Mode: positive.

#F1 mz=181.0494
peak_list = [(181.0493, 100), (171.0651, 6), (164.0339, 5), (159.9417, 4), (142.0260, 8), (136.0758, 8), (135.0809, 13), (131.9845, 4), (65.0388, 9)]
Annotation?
Best ion formula, uncertain: C9H9O4+. Retention 0.7 min.

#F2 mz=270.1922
peak_list = [(270.1918, 100, "C12H24N5O2+ (precursor)"), (253.1676, 11), (211.1441, 97, "C11H19N2O2+ loss of CH5N3"), (183.1490, 30, "C10H19N2O+ loss of C2H5N3O"), (178.0856, 8), (173.9371, 7), (72.9096, 5), (70.0653, 6, "C4H8N+")]
Identity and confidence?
Tentatively cyclo(L-Leu-Arg), CC(C)CC1NC(=O)C(CCCNC(=N)N)NC1=O or a related isomer (C12H23N5O2, [M+H]+). Class: Carboxylic acids and derivatives. Estimated probability 0.51. Retention 0.7 min.
Structure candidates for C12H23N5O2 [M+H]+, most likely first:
- cyclo(L-Leu-Arg), CC(C)CC1NC(=O)C(CCCNC(=N)N)NC1=O: 0.44
- CCC(C)C1NC(=O)C(CCCNC(=N)N)NC1=O (in silico): 0.07
- none of these: 0.49

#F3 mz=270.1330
peak_list = [(270.1332, 100, "C13H20NO5+ (precursor)"), (253.1651, 6), (224.1281, 32, "C12H18NO3+ loss of CH2O2"), (211.1439, 36), (183.1497, 9), (140.0705, 32, "C7H10NO2+ loss of C6H10O3"), (125.0469, 2), (85.0647, 13, "C5H9O+ loss of C8H11NO4")]
Best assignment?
Best ion formula, uncertain: C13H20NO5+. A better scan would help confirm this. Estimated probability 0.80. Retention 0.7 min.

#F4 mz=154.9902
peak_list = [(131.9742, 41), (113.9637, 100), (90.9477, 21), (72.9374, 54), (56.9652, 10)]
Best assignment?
Reads as inorganic or metal-containing ion. Estimated probability 0.80. Retention 1.9 min.

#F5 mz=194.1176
peak_list = [(194.1176, 100, "C11H16NO2+ (precursor)"), (135.0441, 59, "C8H7O2+ loss of C3H9N"), (58.0657, 18, "C3H8N+ loss of C8H8O2")]
What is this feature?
[M]+ of C11H16NO2; best candidate, uncertain: (4-carboxyphenyl)methyl-trimethylazanium, C[N+](C)(C)Cc1ccc(C(=O)O)cc1. Estimated probability 0.58. Retention 1.1 min.
Structure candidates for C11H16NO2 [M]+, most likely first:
- (4-carboxyphenyl)methyl-trimethylazanium, C[N+](C)(C)Cc1ccc(C(=O)O)cc1: 0.58
- (3-carboxyphenyl)methyl-trimethylazanium, C[N+](C)(C)Cc1cccc(C(=O)O)c1: 0.06
- none of these: 0.36

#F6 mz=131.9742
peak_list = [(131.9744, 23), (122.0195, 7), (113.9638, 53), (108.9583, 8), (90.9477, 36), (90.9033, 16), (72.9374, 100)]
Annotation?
Reads as inorganic or metal-containing ion. Estimated probability 0.80. Retention 1.6 min.

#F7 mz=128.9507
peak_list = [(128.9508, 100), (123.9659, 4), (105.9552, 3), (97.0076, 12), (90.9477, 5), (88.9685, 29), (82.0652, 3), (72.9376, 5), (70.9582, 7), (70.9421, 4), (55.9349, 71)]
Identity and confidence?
Reads as inorganic or metal-containing ion. Estimated probability 0.80. Retention 1.5 min.

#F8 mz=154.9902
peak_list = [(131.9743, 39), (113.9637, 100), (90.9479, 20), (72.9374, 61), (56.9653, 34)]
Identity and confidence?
Reads as inorganic or metal-containing ion. Estimated probability 0.80. Retention 1.4 min.

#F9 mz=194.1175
peak_list = [(194.1175, 100, "C11H16NO2+ (precursor)"), (135.0440, 66, "C8H7O2+ loss of C3H9N"), (107.0494, 4, "C7H7O+ loss of C4H9NO"), (58.0656, 18, "C3H8N+ loss of C8H8O2")]
Identity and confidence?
[M]+ of C11H16NO2; best candidate, uncertain: (4-carboxyphenyl)methyl-trimethylazanium, C[N+](C)(C)Cc1ccc(C(=O)O)cc1. Estimated probability 0.58. Retention 1.6 min.
Structure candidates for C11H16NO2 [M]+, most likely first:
- (4-carboxyphenyl)methyl-trimethylazanium, C[N+](C)(C)Cc1ccc(C(=O)O)cc1: 0.58
- (3-carboxyphenyl)methyl-trimethylazanium, C[N+](C)(C)Cc1cccc(C(=O)O)c1: 0.06
- none of these: 0.36

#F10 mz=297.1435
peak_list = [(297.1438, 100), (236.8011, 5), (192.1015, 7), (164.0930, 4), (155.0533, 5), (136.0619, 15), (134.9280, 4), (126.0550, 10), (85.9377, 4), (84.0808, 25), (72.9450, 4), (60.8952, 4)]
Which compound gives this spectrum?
Low-mass fragments fit 164.0930 C7H10N5+, 126.0550 C6H8NO2+, 84.0808 C5H10N+. Retention 0.9 min.

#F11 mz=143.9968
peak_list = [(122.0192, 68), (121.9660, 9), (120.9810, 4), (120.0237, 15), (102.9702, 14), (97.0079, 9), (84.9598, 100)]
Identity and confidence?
Reads as inorganic or metal-containing ion. A better scan would help confirm this. Estimated probability 0.78. Retention 1.6 min.

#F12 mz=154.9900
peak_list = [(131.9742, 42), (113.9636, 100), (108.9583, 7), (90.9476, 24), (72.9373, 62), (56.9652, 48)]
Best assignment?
Reads as inorganic or metal-containing ion. Estimated probability 0.80. Retention 0.9 min.

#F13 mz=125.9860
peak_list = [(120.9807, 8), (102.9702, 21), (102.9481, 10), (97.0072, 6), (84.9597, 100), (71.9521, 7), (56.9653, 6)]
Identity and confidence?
Reads as inorganic or metal-containing ion. Estimated probability 0.80. Retention 0.9 min.

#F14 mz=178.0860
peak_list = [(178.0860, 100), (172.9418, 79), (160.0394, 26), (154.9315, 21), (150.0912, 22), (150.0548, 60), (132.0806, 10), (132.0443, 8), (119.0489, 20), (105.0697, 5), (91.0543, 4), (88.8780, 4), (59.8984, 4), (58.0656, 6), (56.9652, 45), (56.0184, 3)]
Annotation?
The ion is C10H12NO2+. Retention 0.7 min.

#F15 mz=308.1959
peak_list = [(308.1965, 100, "C16H26N3O3+ (precursor)"), (190.8291, 8), (156.0767, 10, "C6H10N3O2+ loss of C10H16O"), (137.1072, 11, "C8H13N2+ loss of C8H13NO3"), (130.0860, 25, "C6H12NO2+ loss of C10H14N2O"), (119.0730, 9, "C8H9N+•"), (110.0712, 8, "C5H8N3+ loss of C11H18O3"), (85.0648, 6, "C5H9O+"), (84.0809, 34, "C5H10N+"), (68.9368, 6)]
Identity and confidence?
Best ion formula, uncertain: C16H26N3O3+. A better scan would help confirm this. Estimated probability 0.87. Retention 0.7 min.

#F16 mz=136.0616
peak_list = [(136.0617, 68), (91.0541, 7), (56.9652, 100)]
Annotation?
The ion is C5H6N5+. Retention 0.9 min.

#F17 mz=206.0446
peak_list = [(206.0450, 88, "C10H8NO4+ (precursor)"), (178.0497, 100, "C9H8NO3+ loss of CO"), (108.0443, 7, "C6H6NO+ loss of C4H2O3"), (64.9504, 6)]
Annotation?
C10H8NO4+; most likely C10H7NO4 as [M+H]+. No structure assigned. Estimated probability 0.77. Retention 0.7 min.
Structure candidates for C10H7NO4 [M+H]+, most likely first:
- xanthurenic acid, O=C(O)c1cc(O)c2cccc(O)c2n1: 0.39
- 4,8-dioxo-1,5-dihydroquinoline-2-carboxylic acid, O=C(O)c1cc(=O)c2c([nH]1)C(=O)C=CC2: 0.13
- none of these: 0.48

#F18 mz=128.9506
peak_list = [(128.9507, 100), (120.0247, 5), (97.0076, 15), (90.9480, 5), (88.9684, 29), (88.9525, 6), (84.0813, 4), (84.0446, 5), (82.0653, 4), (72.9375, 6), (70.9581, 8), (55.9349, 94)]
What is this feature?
Reads as inorganic or metal-containing ion. Estimated probability 0.80. Retention 1.0 min.

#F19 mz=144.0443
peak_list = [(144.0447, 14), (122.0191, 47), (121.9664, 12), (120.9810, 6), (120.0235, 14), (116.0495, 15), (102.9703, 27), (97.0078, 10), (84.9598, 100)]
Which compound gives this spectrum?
Best ion formula, uncertain: C9H6NO+. A better scan would help confirm this. Much of the strong signal is not assigned to this ion. Retention 1.6 min.

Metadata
Organism: Mus musculus
Acquired on: Q Exactive
Time: day -1
Method: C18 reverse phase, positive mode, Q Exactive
Latitude and longitude as deposited: 40.10 N, 107.25 W
Social defeat: SD
Treatment: vehicle (borate-buffered saline)
Material: feces
Setting: normal light:dark cycle
Strain: C57BL/6N
Data set: ONR Primary - Stool
Repository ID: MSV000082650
